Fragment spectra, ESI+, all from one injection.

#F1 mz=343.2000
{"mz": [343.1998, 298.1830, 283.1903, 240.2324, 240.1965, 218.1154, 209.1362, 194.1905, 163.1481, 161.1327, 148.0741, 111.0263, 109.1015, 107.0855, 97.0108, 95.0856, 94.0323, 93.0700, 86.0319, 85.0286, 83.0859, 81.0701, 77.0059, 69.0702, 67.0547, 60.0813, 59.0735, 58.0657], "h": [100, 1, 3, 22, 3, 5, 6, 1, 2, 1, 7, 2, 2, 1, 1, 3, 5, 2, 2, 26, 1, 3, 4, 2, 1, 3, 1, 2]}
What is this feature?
Ion C18H28N2NaO3+, likely [M+Na]+ of C18H28N2O3; structure open. This ion alone may not settle the call. RT = 253 s

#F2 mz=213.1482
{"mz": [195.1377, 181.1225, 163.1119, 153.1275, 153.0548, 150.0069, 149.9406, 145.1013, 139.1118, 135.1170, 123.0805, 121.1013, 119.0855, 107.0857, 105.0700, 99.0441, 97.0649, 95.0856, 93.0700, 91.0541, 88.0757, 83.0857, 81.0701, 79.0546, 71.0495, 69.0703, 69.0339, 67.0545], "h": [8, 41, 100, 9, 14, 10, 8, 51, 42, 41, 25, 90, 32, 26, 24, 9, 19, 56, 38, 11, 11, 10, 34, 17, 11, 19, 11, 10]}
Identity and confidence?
Main product ions: 163.1119 C11H15O+, 121.1013 C9H13+, 95.0856 C7H11+. Ion C12H21O3+, likely [M+H]+ of C12H20O3; structure open. RT = 251 s

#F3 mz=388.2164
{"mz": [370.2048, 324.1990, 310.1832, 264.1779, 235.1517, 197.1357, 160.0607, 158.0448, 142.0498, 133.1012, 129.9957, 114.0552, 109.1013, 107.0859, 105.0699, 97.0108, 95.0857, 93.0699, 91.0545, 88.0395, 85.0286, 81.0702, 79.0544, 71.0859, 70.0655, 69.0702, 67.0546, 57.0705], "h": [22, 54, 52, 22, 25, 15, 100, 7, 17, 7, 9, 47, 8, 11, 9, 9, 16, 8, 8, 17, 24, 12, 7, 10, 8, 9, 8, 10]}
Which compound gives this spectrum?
Ion formula probably C19H34NO5S+. This ion alone may not settle the call. RT = 246 s

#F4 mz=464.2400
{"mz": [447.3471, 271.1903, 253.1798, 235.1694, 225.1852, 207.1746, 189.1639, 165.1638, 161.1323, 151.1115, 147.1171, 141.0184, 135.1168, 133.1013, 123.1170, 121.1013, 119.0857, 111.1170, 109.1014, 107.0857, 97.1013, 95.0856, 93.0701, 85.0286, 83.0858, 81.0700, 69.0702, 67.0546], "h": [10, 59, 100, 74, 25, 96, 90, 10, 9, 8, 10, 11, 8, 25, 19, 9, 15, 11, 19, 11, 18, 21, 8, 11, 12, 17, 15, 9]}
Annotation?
Candidate ion formulas, none certain: C21H39NO8P+, score 0.41; C23H34N3O7+, score 0.14. Small ions: 133.1013 C10H13+, 123.1170 C9H15+, 109.1014 C8H13+, 97.1013 C7H13+, 95.0856 C7H11+. RT = 246 s

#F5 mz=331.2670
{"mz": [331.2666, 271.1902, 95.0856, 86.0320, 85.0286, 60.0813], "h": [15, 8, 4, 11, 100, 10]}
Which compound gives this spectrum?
Probably CAR 11:0, C18H35NO4, as [M+H]+. What was isolated is the M+1 isotope of that ion. RT = 251 s

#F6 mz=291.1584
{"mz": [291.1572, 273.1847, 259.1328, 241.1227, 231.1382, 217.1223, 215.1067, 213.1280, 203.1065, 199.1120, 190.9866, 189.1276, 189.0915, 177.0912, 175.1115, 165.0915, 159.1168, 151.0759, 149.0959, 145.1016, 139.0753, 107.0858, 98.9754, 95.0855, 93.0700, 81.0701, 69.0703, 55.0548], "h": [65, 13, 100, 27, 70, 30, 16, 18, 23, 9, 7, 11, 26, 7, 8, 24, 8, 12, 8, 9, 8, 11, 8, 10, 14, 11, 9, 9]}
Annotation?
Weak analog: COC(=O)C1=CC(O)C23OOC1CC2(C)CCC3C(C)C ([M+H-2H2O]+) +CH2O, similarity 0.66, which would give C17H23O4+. Candidate ion formulas, none certain: C17H23O4+, score 0.78. If C17H23O4+: main product ions: 259.1328 C16H19O3+, 241.1227 C16H17O2+, 231.1382 C15H19O2+, 217.1223 C14H17O2+. Losses from the precursor: CH4O to 259.1328, C2H4O2 to 231.1382. RT = 250 s

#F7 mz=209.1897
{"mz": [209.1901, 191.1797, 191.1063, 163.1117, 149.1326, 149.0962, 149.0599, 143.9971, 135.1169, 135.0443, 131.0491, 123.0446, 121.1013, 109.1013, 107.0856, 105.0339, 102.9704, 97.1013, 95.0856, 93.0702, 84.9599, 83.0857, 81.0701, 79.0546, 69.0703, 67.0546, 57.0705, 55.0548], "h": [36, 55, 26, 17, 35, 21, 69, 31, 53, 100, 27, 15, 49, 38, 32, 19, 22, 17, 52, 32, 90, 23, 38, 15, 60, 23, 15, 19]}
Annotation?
Main product ions: 191.1797 C14H23+, 135.1169 C10H15+, 95.0856 C7H11+, 69.0703 C5H9+. Ion formula C14H25O+; adduct and structure open. RT = 247 s

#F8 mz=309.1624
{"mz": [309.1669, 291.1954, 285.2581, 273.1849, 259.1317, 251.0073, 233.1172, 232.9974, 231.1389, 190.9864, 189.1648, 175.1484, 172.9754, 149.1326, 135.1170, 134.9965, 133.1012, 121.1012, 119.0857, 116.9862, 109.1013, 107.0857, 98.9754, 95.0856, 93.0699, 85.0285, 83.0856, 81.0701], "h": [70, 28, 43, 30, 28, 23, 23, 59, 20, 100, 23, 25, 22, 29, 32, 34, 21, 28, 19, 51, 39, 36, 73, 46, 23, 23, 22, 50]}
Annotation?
Losses from the precursor: HCl to 273.1849. Small ions: 135.1170 C10H15+, 109.1013 C8H13+, 107.0857 C8H11+, 95.0856 C7H11+, 81.0701 C6H9+. RT = 249 s

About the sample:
Sample origin: Homo sapiens
MS platform: Q Exactive
Clinical group: healthy
Material: urine
Method: C18 positive ESI, Q Exactive
Extract: methanol
Study: Amerindians UrbanizationGradient
Keywords: feces, urine, skin, urban
